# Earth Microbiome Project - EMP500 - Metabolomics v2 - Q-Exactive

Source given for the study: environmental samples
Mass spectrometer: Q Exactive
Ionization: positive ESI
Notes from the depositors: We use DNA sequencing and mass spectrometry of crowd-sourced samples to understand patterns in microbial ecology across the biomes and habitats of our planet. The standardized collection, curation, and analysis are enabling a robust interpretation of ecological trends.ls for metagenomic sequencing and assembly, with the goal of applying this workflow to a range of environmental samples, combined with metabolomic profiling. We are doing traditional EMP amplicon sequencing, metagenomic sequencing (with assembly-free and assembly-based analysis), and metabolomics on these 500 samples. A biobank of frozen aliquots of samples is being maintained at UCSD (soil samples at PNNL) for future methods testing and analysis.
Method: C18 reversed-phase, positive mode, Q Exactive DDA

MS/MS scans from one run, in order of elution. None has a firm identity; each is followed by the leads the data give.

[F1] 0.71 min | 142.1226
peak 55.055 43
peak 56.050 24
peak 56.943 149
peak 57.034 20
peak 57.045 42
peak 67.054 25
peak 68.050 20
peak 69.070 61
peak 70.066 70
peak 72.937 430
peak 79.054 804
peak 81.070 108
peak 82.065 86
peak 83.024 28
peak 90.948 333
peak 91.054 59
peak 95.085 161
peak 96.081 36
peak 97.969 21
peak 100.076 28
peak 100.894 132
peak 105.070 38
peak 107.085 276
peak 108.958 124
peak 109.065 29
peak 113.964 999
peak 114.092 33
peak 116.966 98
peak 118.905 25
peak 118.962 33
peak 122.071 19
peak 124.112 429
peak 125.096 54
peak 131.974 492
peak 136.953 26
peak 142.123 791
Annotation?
Composition C8H16NO+; not identified further.

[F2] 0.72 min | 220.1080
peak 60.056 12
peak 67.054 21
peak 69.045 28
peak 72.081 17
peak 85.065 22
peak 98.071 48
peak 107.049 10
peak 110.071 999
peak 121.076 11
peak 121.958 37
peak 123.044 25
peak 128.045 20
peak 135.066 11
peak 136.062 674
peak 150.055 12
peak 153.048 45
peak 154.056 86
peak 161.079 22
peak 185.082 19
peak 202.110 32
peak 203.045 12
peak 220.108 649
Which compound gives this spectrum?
Likely formula C11H13N3O2 ([M+H]+, ion C11H14N3O2+).
Peak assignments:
  m/z 98.071 C4H8N3+
  m/z 110.071 C5H8N3+
  m/z 220.108 C11H14N3O2+ (precursor)

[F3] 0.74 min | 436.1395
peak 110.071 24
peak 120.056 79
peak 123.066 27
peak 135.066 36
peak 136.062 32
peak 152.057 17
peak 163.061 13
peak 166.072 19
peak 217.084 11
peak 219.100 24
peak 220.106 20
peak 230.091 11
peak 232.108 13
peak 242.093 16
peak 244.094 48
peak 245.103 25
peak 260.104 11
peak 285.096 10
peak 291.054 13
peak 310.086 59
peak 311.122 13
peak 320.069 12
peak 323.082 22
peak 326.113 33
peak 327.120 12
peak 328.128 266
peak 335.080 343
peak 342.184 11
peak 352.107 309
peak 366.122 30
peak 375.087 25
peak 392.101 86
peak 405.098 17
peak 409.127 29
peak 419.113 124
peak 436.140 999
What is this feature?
Mass differences fit NH3 to 419.113. By mass alone: 166.072 C6H8N5O+, 136.062 C5H6N5+, 135.066 C6H7N4+, 123.066 C5H7N4+, 120.056 C6H6N3+, 110.071 C5H8N3+. Formula candidates: C17H22N7O5S+ (97% of fragment height). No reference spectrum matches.

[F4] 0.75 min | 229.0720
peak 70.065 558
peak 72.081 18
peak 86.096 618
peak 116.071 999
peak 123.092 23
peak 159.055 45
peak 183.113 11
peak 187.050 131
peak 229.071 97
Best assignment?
Composition C11H9N4O2+; not identified further. A better scan would help confirm this.

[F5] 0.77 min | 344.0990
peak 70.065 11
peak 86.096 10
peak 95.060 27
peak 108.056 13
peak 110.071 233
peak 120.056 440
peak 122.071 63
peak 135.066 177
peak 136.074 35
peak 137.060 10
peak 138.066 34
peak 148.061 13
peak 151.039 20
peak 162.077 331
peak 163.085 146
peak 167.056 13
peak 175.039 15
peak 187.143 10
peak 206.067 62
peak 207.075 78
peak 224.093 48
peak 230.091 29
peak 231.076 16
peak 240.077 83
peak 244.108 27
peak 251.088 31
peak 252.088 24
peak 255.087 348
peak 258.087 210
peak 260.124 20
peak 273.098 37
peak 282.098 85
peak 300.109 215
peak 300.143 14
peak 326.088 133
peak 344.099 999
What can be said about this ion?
Best ion formula, uncertain: C15H14N5O5+.
Peak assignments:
  m/z 95.060 C5H7N2+
  m/z 110.071 C5H8N3+
  m/z 120.056 C6H6N3+
  m/z 122.071 C6H8N3+
  m/z 135.066 C6H7N4+
  m/z 138.066 C6H8N3O+
  m/z 151.039 C8H7O3+
  m/z 162.077 C7H8N5+
  m/z 163.085 C7H9N5+•
  m/z 206.067 C8H8N5O2+
  m/z 207.075 C8H9N5O2+•
  m/z 230.091 C12H12N3O2+
  m/z 240.077 C13H10N3O2+
  m/z 244.108 C13H14N3O2+ (loss of C2N2O3)
  m/z 252.088 C13H10N5O+ (loss of C2H4O4)
  m/z 255.087 C13H11N4O2+ (loss of C2H3NO3)
  m/z 258.087 C13H12N3O3+ (loss of C2H2N2O2)
  m/z 273.098 C13H13N4O3+ (loss of C2HNO2)
  m/z 282.098 C14H12N5O2+ (loss of CH2O3)
  m/z 300.109 C14H14N5O3+ (loss of CO2)
  m/z 326.088 C15H12N5O4+ (loss of H2O)
  m/z 344.099 C15H14N5O5+ (precursor)

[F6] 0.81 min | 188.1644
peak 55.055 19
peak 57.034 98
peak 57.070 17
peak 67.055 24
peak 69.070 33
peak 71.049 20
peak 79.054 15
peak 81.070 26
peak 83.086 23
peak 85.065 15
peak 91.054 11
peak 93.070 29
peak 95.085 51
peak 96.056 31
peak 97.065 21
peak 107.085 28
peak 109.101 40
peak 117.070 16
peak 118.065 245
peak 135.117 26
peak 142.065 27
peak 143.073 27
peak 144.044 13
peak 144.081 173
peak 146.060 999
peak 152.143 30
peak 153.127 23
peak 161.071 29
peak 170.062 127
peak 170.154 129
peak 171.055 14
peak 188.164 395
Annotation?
Composition C10H22NO2+; not identified further. Some main peaks are unassigned, so the spectrum may be mixed.

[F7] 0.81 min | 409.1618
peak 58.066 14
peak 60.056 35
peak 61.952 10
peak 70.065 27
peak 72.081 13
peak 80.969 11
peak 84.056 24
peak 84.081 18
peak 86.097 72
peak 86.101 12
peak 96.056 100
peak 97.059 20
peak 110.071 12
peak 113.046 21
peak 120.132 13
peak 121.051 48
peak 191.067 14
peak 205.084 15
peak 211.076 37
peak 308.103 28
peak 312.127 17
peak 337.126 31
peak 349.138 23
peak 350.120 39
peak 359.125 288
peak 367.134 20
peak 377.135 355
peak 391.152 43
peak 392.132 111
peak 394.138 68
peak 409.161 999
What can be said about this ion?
Mass differences fit CH4O to 377.135. By mass alone: 121.051 C5H5N4+, 96.056 C4H6N3+, 86.097 C5H12N+, 84.056 C3H6N3+, 70.065 C4H8N+. Often a marker: 86.097 (leucine or isoleucine immonium); isomers are possible. Formula: undetermined. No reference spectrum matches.

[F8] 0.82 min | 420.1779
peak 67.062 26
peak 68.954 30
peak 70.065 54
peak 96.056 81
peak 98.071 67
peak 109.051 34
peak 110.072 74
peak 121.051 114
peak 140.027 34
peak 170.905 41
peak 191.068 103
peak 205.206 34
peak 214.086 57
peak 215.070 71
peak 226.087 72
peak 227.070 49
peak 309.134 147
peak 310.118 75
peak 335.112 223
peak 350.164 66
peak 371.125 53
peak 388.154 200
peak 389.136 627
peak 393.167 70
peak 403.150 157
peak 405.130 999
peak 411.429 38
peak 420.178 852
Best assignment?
Mass differences fit NH3 to 403.150, CH5N to 389.136. By mass alone: 121.051 C5H5N4+, 98.071 C4H8N3+, 96.056 C4H6N3+, 70.065 C4H8N+. Formula: undetermined. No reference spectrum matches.

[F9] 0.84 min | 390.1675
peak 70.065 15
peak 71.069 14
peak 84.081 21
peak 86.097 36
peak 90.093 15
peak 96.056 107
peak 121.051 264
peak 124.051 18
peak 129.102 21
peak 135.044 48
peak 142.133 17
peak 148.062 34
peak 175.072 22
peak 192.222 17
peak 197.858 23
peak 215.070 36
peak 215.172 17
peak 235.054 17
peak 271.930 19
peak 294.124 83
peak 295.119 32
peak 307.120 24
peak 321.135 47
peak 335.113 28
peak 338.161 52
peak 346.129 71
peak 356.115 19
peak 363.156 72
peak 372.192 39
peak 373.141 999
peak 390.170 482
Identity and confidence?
Likely formula C20H19N7O2 ([M+H]+, ion C20H20N7O2+).
Peak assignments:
  m/z 96.056 C4H6N3+
  m/z 121.051 C5H5N4+
  m/z 135.044 C8H7O2+
  m/z 294.124 C17H16N3O2+ (loss of C3H4N4)
  m/z 321.135 C18H17N4O2+ (loss of C2H3N3)
  m/z 346.129 C19H16N5O2+ (loss of CH4N2)
  m/z 363.156 C19H19N6O2+ (loss of HCN)
  m/z 373.141 C20H17N6O2+ (loss of NH3)
  m/z 390.170 C20H20N7O2+ (precursor)

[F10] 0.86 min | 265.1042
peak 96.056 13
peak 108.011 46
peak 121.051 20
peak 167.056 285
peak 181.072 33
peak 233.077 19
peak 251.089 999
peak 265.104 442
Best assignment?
Formula candidates: C10H13N6O3+ (85% of fragment height). The first would be C10H12N6O3 as [M+H]+. Under C10H13N6O3+: fragments: 251.089 C9H11N6O3+, 167.056 C6H7N4O2+. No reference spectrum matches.

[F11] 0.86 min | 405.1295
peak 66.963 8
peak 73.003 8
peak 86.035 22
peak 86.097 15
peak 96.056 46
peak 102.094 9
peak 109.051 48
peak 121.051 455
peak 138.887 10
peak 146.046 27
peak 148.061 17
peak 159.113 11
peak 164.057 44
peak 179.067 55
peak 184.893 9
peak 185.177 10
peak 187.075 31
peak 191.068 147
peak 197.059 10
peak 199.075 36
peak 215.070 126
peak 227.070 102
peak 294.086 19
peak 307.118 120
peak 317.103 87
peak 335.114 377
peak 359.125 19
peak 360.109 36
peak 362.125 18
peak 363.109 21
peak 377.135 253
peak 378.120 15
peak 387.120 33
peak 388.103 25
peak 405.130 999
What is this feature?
Mass differences fit CO to 377.135. By mass alone: 164.057 C6H6N5O+, 146.046 C6H4N5+, 121.051 C5H5N4+, 109.051 C4H5N4+, 96.056 C4H6N3+. Formula candidates: C20H17N6O4+ (96% of fragment height). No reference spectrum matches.

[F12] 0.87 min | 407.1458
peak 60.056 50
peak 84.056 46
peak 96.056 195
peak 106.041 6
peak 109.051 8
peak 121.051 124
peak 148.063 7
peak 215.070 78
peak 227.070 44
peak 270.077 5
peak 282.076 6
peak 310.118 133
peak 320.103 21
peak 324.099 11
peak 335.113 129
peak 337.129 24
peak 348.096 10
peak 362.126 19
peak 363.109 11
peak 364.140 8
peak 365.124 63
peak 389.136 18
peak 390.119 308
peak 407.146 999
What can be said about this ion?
Mass differences fit NH3 to 390.119. Formula candidates: C20H19N6O4+ (94% of fragment height). The first would be C20H18N6O4 as [M+H]+. Under C20H19N6O4+: peaks explained: 390.119 C20H16N5O4+, 389.136 C20H17N6O3+, 365.124 C19H17N4O4+, 337.129 C18H17N4O3+, 335.113 C18H15N4O3+, 320.103 C18H14N3O3+, 310.118 C17H16N3O3+, 227.070 C14H11O3+, 215.070 C13H11O3+, 121.051 C5H5N4+, 96.056 C4H6N3+, 84.056 C3H6N3+. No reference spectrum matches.

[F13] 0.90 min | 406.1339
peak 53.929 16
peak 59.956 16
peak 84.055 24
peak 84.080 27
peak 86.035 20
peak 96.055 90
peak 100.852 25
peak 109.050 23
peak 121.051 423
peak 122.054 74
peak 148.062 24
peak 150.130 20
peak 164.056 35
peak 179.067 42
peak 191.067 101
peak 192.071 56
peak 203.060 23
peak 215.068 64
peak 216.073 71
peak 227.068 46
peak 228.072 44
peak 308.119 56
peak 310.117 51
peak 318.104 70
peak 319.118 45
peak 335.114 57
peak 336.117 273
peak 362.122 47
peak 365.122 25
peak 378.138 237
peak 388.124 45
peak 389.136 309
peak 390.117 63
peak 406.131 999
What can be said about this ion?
Mass differences fit H2O to 388.124. By mass alone: 148.062 C6H6N5+, 121.051 C5H5N4+, 109.050 C4H5N4+, 84.080 C5H10N+, 84.055 C3H6N3+. Formula: undetermined. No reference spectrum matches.

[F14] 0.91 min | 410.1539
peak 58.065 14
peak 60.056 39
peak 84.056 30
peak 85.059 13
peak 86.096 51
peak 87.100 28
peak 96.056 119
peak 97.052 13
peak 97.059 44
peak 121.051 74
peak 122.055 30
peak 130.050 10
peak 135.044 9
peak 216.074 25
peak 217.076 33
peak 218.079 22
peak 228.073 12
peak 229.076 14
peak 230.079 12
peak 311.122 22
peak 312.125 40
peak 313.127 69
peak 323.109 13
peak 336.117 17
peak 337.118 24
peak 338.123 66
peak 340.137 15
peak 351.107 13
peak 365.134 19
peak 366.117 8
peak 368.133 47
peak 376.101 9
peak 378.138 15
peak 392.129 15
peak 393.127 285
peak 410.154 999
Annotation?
Mass differences fit NH3 to 393.127. By mass alone: 121.051 C5H5N4+, 96.056 C4H6N3+, 86.096 C5H12N+, 84.056 C3H6N3+, 58.065 C3H8N+. Often a marker: 86.096 (leucine or isoleucine immonium); isomers are possible. Formula: undetermined. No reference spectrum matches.

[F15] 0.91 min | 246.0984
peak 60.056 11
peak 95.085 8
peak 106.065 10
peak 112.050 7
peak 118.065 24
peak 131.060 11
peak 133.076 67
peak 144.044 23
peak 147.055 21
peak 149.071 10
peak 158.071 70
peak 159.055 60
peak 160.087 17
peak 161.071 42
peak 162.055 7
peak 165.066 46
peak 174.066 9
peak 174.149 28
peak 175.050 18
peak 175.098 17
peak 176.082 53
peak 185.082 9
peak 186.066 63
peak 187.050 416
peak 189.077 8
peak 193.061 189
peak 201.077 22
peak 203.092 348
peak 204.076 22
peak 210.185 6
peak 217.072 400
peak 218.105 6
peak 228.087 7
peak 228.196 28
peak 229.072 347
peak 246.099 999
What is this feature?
[M+H]+ of C11H11N5O2; best candidate, uncertain: N=C1NC(=O)C(=C2CCNC(=O)c3[nH]ccc32)N1.
Peak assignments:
  m/z 118.065 C8H8N+
  m/z 133.076 C8H9N2+
  m/z 144.044 C9H6NO+
  m/z 147.055 C8H7N2O+ (loss of C3H5N3O)
  m/z 158.071 C9H8N3+ (loss of C2H4N2O2)
  m/z 159.055 C9H7N2O+ (loss of C2H5N3O)
  m/z 160.087 C9H10N3+ (loss of C2H2N2O2)
  m/z 161.071 C9H9N2O+ (loss of C2H3N3O)
  m/z 165.066 C8H9N2O2+ (loss of C3H3N3)
  m/z 175.050 C9H7N2O2+ (loss of C2H5N3)
  m/z 175.098 C9H11N4+ (loss of C2HNO2)
  m/z 176.082 C9H10N3O+ (loss of C2H2N2O)
  m/z 186.066 C10H8N3O+ (loss of CH4N2O)
  m/z 187.050 C10H7N2O2+ (loss of CH5N3)
  m/z 201.077 C10H9N4O+ (loss of CH3NO)
  m/z 203.092 C10H11N4O+ (loss of HNCO)
  m/z 204.076 C10H10N3O2+ (loss of CH2N2)
  m/z 217.072 C10H9N4O2+ (loss of CH3N)
  m/z 229.072 C11H9N4O2+ (loss of NH3)
  m/z 246.099 C11H12N5O2+ (precursor)
Candidates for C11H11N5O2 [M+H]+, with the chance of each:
  N=C1NC(=O)C(=C2CCNC(=O)c3[nH]ccc32)N1 59%
  NC1=NC(=C2CNC(=O)c3[nH]ccc3C2)C(=O)N1 6%
  something else 35%

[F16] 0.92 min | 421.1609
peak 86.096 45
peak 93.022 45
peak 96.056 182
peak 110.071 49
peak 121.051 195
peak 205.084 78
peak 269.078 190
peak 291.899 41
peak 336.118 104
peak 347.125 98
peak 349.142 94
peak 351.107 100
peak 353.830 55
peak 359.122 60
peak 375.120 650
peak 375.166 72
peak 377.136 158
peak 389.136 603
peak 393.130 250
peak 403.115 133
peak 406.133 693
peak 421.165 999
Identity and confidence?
Mass differences fit C2H4 to 393.130, CH4O to 389.136, C2H6O to 375.120. By mass alone: 121.051 C5H5N4+, 110.071 C5H8N3+, 96.056 C4H6N3+, 86.096 C5H12N+. Formula: undetermined. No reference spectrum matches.
